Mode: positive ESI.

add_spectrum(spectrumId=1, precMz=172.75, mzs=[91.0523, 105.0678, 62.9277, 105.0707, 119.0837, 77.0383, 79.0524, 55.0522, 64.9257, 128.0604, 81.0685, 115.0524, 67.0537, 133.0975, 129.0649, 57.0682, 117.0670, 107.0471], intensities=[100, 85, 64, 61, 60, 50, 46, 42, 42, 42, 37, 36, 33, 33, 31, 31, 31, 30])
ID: Not annotated. Observed at 29.6 min.

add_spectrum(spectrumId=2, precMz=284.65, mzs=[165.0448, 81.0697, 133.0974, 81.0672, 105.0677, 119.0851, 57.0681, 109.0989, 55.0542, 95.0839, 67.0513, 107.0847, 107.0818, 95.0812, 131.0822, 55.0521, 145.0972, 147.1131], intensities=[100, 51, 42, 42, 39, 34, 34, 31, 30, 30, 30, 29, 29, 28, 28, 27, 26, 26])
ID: Fragments with one fitting formula: 81.0697 C6H9+, 55.0542 C4H7+. Observed at 29.5 min.

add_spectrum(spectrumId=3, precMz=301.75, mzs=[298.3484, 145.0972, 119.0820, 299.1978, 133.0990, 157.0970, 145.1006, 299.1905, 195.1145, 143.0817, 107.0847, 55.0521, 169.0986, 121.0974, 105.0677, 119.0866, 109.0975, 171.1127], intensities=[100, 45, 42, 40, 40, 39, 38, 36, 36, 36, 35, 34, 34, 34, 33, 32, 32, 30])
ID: No annotation. Observed at 29.5 min.

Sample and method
Species named by the depositors: Water
Sample metadata: material: river water passive sampler extract; method: in-house method, reversed-phase LC-HRMS
Repository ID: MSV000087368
